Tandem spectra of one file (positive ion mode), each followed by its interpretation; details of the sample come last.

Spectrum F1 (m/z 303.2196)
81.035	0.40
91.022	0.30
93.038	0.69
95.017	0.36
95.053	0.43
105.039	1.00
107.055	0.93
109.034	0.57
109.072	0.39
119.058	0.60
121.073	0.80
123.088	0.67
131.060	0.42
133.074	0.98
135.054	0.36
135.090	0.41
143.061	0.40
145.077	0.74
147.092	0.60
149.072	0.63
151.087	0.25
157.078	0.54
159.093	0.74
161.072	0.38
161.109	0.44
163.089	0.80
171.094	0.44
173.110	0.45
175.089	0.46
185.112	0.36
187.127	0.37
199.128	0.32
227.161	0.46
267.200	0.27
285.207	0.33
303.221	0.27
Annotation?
Fragments with one fitting formula: 151.087 C8H11N2O+, 147.092 C9H11N2+, 145.077 C9H9N2+, 143.061 C9H7N2+. Elutes at 344 s.

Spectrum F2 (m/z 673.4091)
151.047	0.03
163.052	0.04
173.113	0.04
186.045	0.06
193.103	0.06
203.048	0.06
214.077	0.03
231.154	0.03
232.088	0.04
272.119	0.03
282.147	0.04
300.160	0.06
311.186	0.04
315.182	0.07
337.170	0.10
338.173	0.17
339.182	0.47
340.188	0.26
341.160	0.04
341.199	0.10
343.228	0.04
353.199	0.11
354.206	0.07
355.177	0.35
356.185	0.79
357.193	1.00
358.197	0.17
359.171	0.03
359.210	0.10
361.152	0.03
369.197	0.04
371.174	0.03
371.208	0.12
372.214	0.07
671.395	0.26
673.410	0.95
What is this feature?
Ion formula probably C40H58NaO7+. This ion alone may not settle the call. Elutes at 344 s.

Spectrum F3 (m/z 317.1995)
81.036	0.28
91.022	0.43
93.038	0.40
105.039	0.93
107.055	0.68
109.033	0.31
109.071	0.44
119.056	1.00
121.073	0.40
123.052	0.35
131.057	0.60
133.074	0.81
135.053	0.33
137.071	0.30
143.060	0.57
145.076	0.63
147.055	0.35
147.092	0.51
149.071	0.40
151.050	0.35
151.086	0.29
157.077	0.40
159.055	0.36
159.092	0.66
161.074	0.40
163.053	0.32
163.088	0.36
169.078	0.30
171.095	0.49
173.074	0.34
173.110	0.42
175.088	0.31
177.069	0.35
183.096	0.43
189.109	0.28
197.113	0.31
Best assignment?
Fragments with one fitting formula: 147.092 C9H11N2+, 145.076 C9H9N2+, 143.060 C9H7N2+. Elutes at 345 s.

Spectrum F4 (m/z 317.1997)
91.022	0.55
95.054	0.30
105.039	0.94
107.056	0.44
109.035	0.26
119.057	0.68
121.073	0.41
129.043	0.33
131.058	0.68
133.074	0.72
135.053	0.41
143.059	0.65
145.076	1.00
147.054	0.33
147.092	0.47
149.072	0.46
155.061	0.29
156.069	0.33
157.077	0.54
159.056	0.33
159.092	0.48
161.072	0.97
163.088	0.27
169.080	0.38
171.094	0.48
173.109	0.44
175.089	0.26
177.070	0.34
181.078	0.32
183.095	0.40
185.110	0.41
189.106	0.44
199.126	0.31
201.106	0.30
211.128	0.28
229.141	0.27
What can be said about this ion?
Fragments with one fitting formula: 147.092 C9H11N2+, 145.076 C9H9N2+. Elutes at 347 s.

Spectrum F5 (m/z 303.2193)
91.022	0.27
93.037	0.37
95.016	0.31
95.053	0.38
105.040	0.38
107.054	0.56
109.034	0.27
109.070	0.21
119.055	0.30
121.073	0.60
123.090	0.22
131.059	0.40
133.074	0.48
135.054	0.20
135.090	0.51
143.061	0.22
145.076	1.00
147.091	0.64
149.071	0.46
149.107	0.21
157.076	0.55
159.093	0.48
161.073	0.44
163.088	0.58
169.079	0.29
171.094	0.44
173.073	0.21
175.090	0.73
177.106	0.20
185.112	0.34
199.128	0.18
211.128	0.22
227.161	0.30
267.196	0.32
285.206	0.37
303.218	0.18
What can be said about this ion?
Fragments with one fitting formula: 157.076 C10H9N2+, 145.076 C9H9N2+, 143.061 C9H7N2+. Elutes at 347 s.

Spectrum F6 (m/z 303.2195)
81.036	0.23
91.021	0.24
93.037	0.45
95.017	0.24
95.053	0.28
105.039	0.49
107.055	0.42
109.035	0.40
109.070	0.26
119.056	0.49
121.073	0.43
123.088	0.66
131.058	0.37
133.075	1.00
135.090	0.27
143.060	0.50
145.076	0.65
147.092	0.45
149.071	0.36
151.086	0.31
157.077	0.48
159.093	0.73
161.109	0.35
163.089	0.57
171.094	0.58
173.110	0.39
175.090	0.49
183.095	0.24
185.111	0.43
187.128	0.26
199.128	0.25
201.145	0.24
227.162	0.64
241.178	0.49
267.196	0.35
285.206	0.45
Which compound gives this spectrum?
Fragments with one fitting formula: 151.086 C8H11N2O+, 147.092 C9H11N2+, 145.076 C9H9N2+. Elutes at 349 s.

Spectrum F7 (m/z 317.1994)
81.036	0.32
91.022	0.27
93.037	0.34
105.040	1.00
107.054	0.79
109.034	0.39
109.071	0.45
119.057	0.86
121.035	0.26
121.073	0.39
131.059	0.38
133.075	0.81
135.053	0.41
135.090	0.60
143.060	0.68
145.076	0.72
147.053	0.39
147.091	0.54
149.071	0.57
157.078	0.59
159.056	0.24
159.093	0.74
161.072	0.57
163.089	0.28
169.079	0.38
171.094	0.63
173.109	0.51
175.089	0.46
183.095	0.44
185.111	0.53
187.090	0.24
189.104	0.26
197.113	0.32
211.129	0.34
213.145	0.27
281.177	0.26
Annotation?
Mass differences fit 2 H2O to 281.177. Fragments with one fitting formula: 145.076 C9H9N2+. Elutes at 350 s.

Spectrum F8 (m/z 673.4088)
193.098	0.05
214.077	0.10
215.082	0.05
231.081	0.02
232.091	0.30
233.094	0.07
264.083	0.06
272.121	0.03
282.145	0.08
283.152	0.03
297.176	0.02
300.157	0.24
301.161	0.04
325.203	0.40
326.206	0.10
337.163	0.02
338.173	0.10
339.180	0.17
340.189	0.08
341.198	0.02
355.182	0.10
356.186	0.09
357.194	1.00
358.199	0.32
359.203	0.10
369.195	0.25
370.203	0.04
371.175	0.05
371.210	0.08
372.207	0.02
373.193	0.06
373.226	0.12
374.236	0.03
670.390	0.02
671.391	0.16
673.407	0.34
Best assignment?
The ion is C40H58NaO7+. This ion alone may not settle the call. Elutes at 351 s.

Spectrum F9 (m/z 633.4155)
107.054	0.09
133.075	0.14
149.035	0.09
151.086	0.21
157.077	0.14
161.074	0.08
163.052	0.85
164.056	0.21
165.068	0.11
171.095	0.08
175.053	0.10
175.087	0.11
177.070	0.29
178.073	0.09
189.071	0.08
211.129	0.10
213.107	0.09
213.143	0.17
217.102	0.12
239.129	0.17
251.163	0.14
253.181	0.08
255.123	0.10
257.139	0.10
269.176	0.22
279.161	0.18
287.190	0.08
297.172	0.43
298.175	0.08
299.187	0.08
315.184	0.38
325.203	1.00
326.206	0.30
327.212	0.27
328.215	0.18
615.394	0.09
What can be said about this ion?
Ion formula probably C40H57O6+. This ion alone may not settle the call. Elutes at 351 s.

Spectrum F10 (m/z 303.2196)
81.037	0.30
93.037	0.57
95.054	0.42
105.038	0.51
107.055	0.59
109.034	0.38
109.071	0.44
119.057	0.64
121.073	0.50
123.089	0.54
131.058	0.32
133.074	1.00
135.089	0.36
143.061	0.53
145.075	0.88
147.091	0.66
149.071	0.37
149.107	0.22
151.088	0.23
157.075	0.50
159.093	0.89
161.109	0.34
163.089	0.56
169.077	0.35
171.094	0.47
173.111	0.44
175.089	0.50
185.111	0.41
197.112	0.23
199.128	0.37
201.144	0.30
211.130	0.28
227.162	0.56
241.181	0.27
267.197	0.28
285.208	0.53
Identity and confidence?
Mass differences fit H2O to 285.208, 2 H2O to 267.197. Fragments with one fitting formula: 149.107 C9H13N2+, 147.091 C9H11N2+, 143.061 C9H7N2+. Elutes at 354 s.

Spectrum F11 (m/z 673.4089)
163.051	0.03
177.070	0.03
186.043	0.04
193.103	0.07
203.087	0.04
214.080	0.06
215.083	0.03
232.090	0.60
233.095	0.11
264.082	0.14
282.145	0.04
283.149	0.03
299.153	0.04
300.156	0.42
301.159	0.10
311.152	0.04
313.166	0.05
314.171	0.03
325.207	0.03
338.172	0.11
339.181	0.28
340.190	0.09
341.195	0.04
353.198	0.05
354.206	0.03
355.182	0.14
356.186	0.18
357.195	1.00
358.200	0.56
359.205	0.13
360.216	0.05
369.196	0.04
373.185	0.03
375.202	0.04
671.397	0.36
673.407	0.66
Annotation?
Ion formula probably C40H58NaO7+. This ion alone may not settle the call. Elutes at 358 s.

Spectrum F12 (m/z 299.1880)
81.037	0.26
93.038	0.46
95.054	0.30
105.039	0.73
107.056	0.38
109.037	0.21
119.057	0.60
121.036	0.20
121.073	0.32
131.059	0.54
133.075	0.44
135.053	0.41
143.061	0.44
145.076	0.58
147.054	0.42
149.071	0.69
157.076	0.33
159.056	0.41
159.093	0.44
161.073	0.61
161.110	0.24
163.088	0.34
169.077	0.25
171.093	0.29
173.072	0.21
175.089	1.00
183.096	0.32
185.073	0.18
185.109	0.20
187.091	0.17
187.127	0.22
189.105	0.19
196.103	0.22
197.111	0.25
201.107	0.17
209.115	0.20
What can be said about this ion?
Fragments with one fitting formula: 157.076 C10H9N2+, 145.076 C9H9N2+, 143.061 C9H7N2+. Elutes at 368 s.

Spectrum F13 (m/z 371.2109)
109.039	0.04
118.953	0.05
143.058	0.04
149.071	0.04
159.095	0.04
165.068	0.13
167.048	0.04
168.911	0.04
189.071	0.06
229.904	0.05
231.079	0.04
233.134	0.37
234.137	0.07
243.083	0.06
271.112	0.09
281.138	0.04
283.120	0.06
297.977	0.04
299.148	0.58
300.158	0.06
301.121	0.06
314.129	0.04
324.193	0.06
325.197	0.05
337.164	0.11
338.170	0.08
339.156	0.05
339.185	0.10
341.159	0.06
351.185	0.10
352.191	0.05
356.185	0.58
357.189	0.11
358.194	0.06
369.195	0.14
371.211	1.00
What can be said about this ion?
Mass differences fit CH4O to 339.185. Fragments with one fitting formula: 109.039 C5H5N2O+. Elutes at 369 s.

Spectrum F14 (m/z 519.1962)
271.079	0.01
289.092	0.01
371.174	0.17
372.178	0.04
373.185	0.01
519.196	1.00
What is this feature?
Candidate ion formulas, none certain: C23H32N2NaO10+ (100% of fragment height); C29H31N2O5S+ (100% of fragment height). Elutes at 371 s.

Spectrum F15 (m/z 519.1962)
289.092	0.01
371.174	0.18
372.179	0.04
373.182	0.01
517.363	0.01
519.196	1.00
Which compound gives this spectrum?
Candidate ion formulas, none certain: C23H32N2NaO10+ (91% of fragment height). Elutes at 373 s.

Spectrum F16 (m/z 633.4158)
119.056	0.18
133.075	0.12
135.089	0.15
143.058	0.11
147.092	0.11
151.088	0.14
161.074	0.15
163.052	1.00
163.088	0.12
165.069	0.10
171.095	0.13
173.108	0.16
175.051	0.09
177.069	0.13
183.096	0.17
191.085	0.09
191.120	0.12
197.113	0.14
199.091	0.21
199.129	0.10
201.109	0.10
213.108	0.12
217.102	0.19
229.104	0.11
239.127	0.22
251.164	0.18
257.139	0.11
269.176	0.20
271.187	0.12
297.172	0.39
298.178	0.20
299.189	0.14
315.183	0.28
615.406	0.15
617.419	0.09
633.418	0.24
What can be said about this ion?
Ion formula probably C40H57O6+. This ion alone may not settle the call. Much of the strong signal is not assigned to this ion. Elutes at 376 s.

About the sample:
Acquired on: maXis
This injection: run type: standard; method: C18 reverse phase, ESI positive, maXis; extract: dichloromethane-methanol (1:1); material: cembrane diterpene reference compounds
Dataset: Sarcophyton coral samples from Palau
Keywords: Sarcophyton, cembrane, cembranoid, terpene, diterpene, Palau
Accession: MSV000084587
